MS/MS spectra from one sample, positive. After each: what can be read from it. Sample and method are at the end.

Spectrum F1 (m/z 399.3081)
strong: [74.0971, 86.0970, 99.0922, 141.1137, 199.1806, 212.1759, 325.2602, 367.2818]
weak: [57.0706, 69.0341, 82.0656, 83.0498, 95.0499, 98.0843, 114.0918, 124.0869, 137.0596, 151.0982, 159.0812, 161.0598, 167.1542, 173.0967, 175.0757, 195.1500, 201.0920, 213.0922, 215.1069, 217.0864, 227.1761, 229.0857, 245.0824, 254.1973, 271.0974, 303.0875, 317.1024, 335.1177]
Fragments with one fitting formula: 141.1137 C6H13N4+, 124.0869 C6H10N3+, 99.0922 C5H11N2+, 86.0970 C5H12N+, 82.0656 C5H8N+, 74.0971 C4H12N+. Often a marker: 86.0970 (leucine or isoleucine immonium); isomers are possible. Candidate ion formulas, none certain: C19H39N6O3+ (score 0.17, explains 90%). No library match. Retention 157 s.

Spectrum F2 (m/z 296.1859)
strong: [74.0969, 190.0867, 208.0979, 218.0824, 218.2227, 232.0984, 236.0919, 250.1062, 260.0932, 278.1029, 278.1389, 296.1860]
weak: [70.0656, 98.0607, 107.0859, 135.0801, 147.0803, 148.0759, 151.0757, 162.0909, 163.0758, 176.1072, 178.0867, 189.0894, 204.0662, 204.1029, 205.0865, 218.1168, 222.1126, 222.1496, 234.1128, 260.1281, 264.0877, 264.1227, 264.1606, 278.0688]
Tentative composition C16H26NO4+. Retention 165 s.

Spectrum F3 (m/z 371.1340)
strong: [74.0971, 95.0497 [C6H7O+], 109.0653 [C7H9O+], 111.0445 [C6H7O2+], 137.0600 [C8H9O2+], 147.0803 [C10H11O+], 159.0803 [C11H11O+], 163.0758 [C10H11O2+], 173.0960 [C12H13O+], 175.0750 [C11H11O2+], 187.0759 [C12H11O2+], 189.0910 [C12H13O2+], 193.0857 [C11H13O3+], 201.0912 [C13H13O2+], 205.0862 [C12H13O3+], 217.0851, 219.1016 [C13H15O3+], 219.8845, 233.0805, 247.0970 [C14H15O4+], 261.1141, 289.1071 [C16H17O5+ (loss of CH6O4)], 321.1067]
weak: [75.1003, 83.0497 [C5H7O+], 121.0653 [C8H9O+], 143.0856 [C11H11+], 145.0648 [C10H9O+], 149.0599 [C9H9O2+], 161.0596 [C10H9O2+], 161.0964 [C11H13O+], 165.0909 [C10H13O2+], 177.0547 [C10H9O3+], 189.0547 [C11H9O3+], 215.0704, 353.1353]
Tentative composition C17H23O9+. Estimated probability 0.83. Retention 160 s.

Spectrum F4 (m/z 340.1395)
strong: [74.0971 [C4H12N+], 148.1121 [C10H14N+], 166.1228 [C10H16NO+], 177.0916 [C11H13O2+], 183.0891 [C9H13NO3+•], 217.9554, 220.0975 [C12H14NO3+], 244.0960, 248.0922 [C13H14NO4+ (loss of C3H8O3)], 262.0755, 262.1074 [C14H16NO4+ (loss of C2H6O3)], 276.0887, 276.1240 [C15H18NO4+ (loss of CH2O2 + H2O)], 280.1167, 290.1024 [C15H16NO5+ (loss of CH6O2)], 294.0978 [C14H16NO6+ (loss of C2H6O)], 294.1331, 304.1183 [C16H18NO5+ (loss of 2 H2O)], 308.1136 [C15H18NO6+ (loss of CH4O)], 322.0931, 322.1307, 340.1397 [C16H22NO7+ precursor]]
weak: [110.0606 [C6H8NO+], 138.0914 [C8H12NO+], 162.0911 [C10H12NO+], 190.0862 [C11H12NO2+], 196.1334 [C11H18NO2+], 202.0870 [C12H12NO2+], 216.1025 [C13H14NO2+], 230.0834, 232.0973 [C13H14NO3+], 234.0773 [C12H12NO4+], 234.1121, 248.1306, 250.1087 [C13H16NO4+ (loss of C3H6O3)], 258.1129 [C15H16NO3+ (loss of CH6O4)]]
Ion C16H22NO7+, likely [M+H]+ of C16H21NO7; structure open. Estimated probability 0.84. Retention 173 s.

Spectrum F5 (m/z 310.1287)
strong: [74.0970 [C4H12N+], 147.0804 [C10H11O+], 152.0707 [C8H10NO2+], 190.0866 [C11H12NO2+], 191.1070 [C12H15O2+], 204.1029 [C12H14NO2+], 218.0824 [C12H12NO3+ (loss of C3H8O3)], 218.1188 [C13H16NO2+ (loss of C2H4O4)], 219.1111, 222.1135 [C12H16NO3+ (loss of C3H4O3)], 232.0963, 246.1127 [C14H16NO3+ (loss of CH2O2 + H2O)], 260.0914, 264.0878 [C13H14NO5+ (loss of C2H6O)], 264.1245 [C14H18NO4+ (loss of CH2O2)], 278.1024 [C14H16NO5+ (loss of CH4O)], 292.0814, 292.1192 [C15H18NO5+ (loss of H2O)], 310.1291 [C15H20NO6+ precursor]]
weak: [70.0659 [C4H8N+], 119.0857 [C9H11+], 124.0759 [C7H10NO+], 136.0756 [C8H10NO+], 145.1011 [C11H13+], 148.0755 [C9H10NO+], 162.0916 [C10H12NO+], 163.0390 [C9H7O3+], 220.0971 [C12H14NO3+ (loss of C3H6O3)], 234.1116, 236.0919 [C12H14NO4+ (loss of C3H6O2)], 246.0780, 248.1283 [C14H18NO3+ (loss of CH2O3)], 250.1084 [C13H16NO4+ (loss of C2H4O2)], 274.1097, 278.0675, 292.1912]
Ion C15H20NO6+, likely [M+H]+ of C15H19NO6; structure open. Estimated probability 0.79. Retention 159 s.

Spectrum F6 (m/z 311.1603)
strong: [74.0971 [C4H12N+], 93.0703 [C7H9+], 111.0445 [C6H7O2+], 119.0856 [C9H11+], 121.0650 [C8H9O+], 123.0809 [C8H11O+], 126.0551 [C6H8NO2+], 131.0857 [C10H11+], 133.1016 [C10H13+], 135.0808 [C9H11O+], 138.0916 [C8H12NO+], 147.0807 [C10H11O+], 149.0600 [C9H9O2+], 149.0959 [C10H13O+], 154.0502 [C7H8NO3+], 159.0809 [C11H11O+], 161.0599 [C10H9O2+], 161.0963 [C11H13O+], 163.0754 [C10H11O2+], 173.0968 [C12H13O+], 175.0755 [C11H11O2+], 177.0916 [C11H13O2+], 187.0757 [C12H11O2+], 201.0911 [C13H13O2+], 205.0867 [C12H13O3+], 219.1024 [C13H15O3+ (loss of C2H8N2O2)], 238.1074 [C12H16NO4+ (loss of C3H7NO)], 247.0943, 248.1284 [C14H18NO3+ (loss of CH5NO2)], 265.1161, 265.1551 [C14H21N2O3+ (loss of CH2O2)], 279.0976, 293.1093, 293.1472, 294.1328, 311.1606 [C15H23N2O5+ precursor]]
Tentative composition C15H23N2O5+. Estimated probability 0.87. Retention 162 s.

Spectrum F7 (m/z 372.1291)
strong: [74.0971, 89.0603 [C4H9O2+], 90.0637, 133.0862 [C6H13O3+], 217.8629]
weak: [57.0705 [C4H9+], 109.0652 [C7H9O+], 134.0892, 136.0759, 137.0595 [C8H9O2+], 147.0809, 147.1164 [C11H15+], 152.0701, 159.0812 [C11H11O+], 177.0909, 180.0651, 187.0748, 190.0886, 205.0859, 206.0816 [C11H12NO3+], 217.8378, 220.0978 [C12H14NO3+], 235.0946, 248.0908, 266.1036 [C13H16NO5+], 276.0891, 291.0859, 294.0974 [C14H16NO6+ (loss of C2H6O3)], 308.1133 [C15H18NO6+ (loss of CH2O2 + H2O)], 309.0961, 322.0915, 336.1067, 337.1289, 340.1019, 354.1168, 372.1332 [C16H22NO9+ precursor]]
Ion formula C16H22NO9+; adduct and structure open. This scan alone may not settle the call. Estimated probability 0.92. Retention 168 s.

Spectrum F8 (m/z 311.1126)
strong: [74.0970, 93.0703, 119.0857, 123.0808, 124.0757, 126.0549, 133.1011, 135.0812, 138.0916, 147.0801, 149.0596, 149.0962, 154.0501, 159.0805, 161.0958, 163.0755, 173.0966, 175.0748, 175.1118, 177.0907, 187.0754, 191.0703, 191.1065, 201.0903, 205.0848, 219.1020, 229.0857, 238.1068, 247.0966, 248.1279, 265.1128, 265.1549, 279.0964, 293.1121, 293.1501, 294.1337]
Ion C15H19O7+, likely [M+H]+ of C15H18O7; structure open. Retention 162 s.

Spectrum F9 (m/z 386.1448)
strong: [74.0971, 218.1144]
weak: [57.0705 [C4H9+], 69.0341, 79.0548, 96.0450, 114.0548, 124.0760, 137.0598, 147.0809, 155.0857, 159.0801, 162.0899, 173.0972, 189.0880, 194.0827 [C10H12NO3+], 199.0757, 217.0859, 218.1396 [C10H20NO4+], 220.0975, 236.0928, 245.0795, 248.0918, 262.0714, 287.0922, 303.3350, 305.1038 [C16H17O6+ (loss of CH7NO3)], 308.1162, 318.1002, 323.1129, 330.2052, 333.0961, 343.4138, 350.1234, 351.1048, 371.4020]
Tentative composition C17H24NO9+. This ion alone may not settle the call. Estimated probability 0.88. Retention 164 s.

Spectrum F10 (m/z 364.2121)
strong: [74.0971 [C4H12N+], 332.1861 [C19H26NO4+ (loss of CH4O)], 364.2132 [C20H30NO5+ precursor]]
weak: [55.9116, 57.0706 [C4H9+], 65.0881, 67.0670, 69.0344, 107.0860, 122.0608, 124.0227, 124.0750, 124.1120 [C8H14N+], 136.0750, 197.0974, 216.1022 [C13H14NO2+], 230.1191, 240.1013, 242.1184, 242.1891, 258.1145, 272.0936, 300.0878, 300.1252, 306.1614, 314.1761 [C19H24NO3+ (loss of CH6O2)], 318.1017, 318.1386, 319.1664, 328.1216, 332.1182, 336.1086, 346.0912, 346.1342, 346.2052]
Tentative composition C20H30NO5+. Estimated probability 0.75. Retention 158 s.

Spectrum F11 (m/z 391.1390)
strong: [74.0971, 83.0497 [C5H7O+], 99.0446 [C5H7O2+], 143.0866 [C11H11+], 147.0810 [C10H11O+], 149.0602 [C9H9O2+], 185.0972 [C13H13O+], 187.0752 [C12H11O2+], 201.0913 [C13H13O2+], 211.1118 [C15H15O+], 213.0917 [C14H13O2+], 217.0856, 227.1073 [C15H15O2+], 229.0861 [C14H13O3+], 229.1234 [C15H17O2+], 237.0915 [C16H13O2+], 241.0872 [C15H13O3+], 241.1235 [C16H17O2+], 243.1020 [C15H15O3+], 255.1029 [C16H15O3+], 257.0823 [C15H13O4+], 269.0833, 287.0950, 301.1096, 311.0924 [C18H15O5+ (loss of C2H8O3)], 315.0920, 315.1329, 319.1180 [C17H19O6+ (loss of C3H4O2)], 329.1065, 329.1484, 333.1039, 333.1459, 347.1182, 357.0993, 375.1078 [C19H19O8+ (loss of CH4)], 375.1639]
Ion C20H23O8+, likely [M+H]+ of C20H22O8; structure open. Estimated probability 0.74. Retention 163 s.
Possible structures for C20H22O8 [M+H]+ (probability): 9% C=C1C(=O)OC2C=C(C)C3=CC(=O)C(C)(O3)C(O)C(OC(=O)C(=CC)CO)C12; 4% C=C1C(=O)OC2C=C(CO)C3=CC(=O)C(C)(CC(OC(=O)C(=CC)CO)C12)O3; 87% not listed

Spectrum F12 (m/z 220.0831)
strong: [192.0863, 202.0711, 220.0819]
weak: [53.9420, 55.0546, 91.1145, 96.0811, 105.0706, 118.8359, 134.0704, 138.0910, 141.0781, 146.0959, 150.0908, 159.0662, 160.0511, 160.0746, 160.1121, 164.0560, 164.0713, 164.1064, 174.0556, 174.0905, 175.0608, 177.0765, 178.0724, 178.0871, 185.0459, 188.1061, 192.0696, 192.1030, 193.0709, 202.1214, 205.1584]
Neutral losses: H2O + NH3 to 185.0459, C2H2O to 178.0724. Fragments with one fitting formula: 159.0662 C7H11O4+, 96.0811 C6H10N+, 55.0546 C4H7+. No formula scored well. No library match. Retention 155 s.

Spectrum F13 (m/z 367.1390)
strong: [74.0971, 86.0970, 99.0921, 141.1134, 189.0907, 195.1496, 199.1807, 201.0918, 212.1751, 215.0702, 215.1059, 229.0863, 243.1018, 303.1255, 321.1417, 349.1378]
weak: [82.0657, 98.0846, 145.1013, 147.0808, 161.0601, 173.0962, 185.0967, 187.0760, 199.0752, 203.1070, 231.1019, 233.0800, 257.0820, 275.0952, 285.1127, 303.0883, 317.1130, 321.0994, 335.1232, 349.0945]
Fragments with one fitting formula: 173.0962 C12H13O+, 145.1013 C11H13+, 99.0921 C5H11N2+, 86.0970 C5H12N+, 82.0657 C5H8N+, 74.0971 C4H12N+. Often a marker: 86.0970 (leucine or isoleucine immonium); isomers are possible. No formula scored well. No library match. Retention 166 s.

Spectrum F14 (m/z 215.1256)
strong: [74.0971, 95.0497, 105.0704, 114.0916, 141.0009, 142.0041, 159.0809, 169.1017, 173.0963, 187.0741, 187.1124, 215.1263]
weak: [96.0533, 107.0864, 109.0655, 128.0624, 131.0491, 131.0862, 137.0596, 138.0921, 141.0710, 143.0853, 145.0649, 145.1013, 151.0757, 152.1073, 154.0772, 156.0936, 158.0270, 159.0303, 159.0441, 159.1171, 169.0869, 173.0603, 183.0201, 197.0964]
Ion formula C9H20NaO4+; adduct and structure open. This ion alone may not settle the call. Much of the strong signal is not assigned to this ion. Retention 161 s.

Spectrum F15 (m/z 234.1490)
strong: [234.1487 [C14H20NO2+ precursor]]
weak: [73.0288 [C3H5O2+], 119.0615, 146.0960 [C10H12N+ (loss of C4H8O2)], 159.1043 [C11H13N+•], 160.1116, 162.1275 [C11H16N+ (loss of C3H4O2)], 174.1288 [C12H16N+ (loss of C2H4O2)], 178.0866 [C10H12NO2+ (loss of C4H8)], 188.1431 [C13H18N+ (loss of CH2O2)], 190.0859, 205.1102 [C12H15NO2+•], 206.0826, 206.1178 [C12H16NO2+ (loss of C2H4)], 216.0651, 216.1386 [C14H18NO+ (loss of H2O)], 217.0242, 219.1251]
Ion formula C14H20NO2+; adduct and structure open. This scan alone may not settle the call. Estimated probability 0.95. Retention 167 s.

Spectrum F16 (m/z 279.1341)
strong: [119.0860 [C9H11+], 120.0811 [C8H10N+], 124.0763 [C7H10NO+], 131.0862 [C10H11+], 145.1015 [C11H13+], 159.0807 [C11H11O+], 161.0964 [C11H13O+], 163.0757 [C10H11O2+], 173.0606 [C11H9O2+], 173.0964 [C12H13O+], 187.1124 [C13H15O+ (loss of CH4N2O3)], 189.0912 [C12H13O2+ (loss of C2H6N2O2)], 190.1229 [C12H16NO+ (loss of C2H3NO3)], 191.1074 [C12H15O2+ (loss of C2H4N2O2)], 201.0914 [C13H13O2+ (loss of CH6N2O2)], 215.1080, 234.1131 [C13H16NO3+ (loss of CH3NO)], 247.1424, 261.1230, 262.1079 [C14H16NO4+ (loss of NH3)], 279.1347 [C14H19N2O4+ precursor]]
weak: [105.0705 [C8H9+], 107.0862 [C8H11+], 133.1016 [C10H13+], 145.0653 [C10H9O+], 147.0809 [C10H11O+], 151.0757 [C9H11O2+], 159.1169 [C12H15+], 175.0875 [C10H11N2O+], 177.0911 [C11H13O2+], 187.0755 [C12H11O2+ (loss of C2H8N2O2)], 191.0711 [C11H11O3+ (loss of C3H8N2O)], 205.0858 [C12H13O3+ (loss of C2H6N2O)], 219.1026 [C13H15O3+ (loss of CH4N2O)], 233.1204, 261.1594]
Tentative composition C14H19N2O4+. Estimated probability 0.82. Retention 172 s.

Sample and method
Mass spectrometer: Q Exactive HF
Sample: method: LC-MS/MS positive mode, Q Exactive HF; run type: blank
Dataset: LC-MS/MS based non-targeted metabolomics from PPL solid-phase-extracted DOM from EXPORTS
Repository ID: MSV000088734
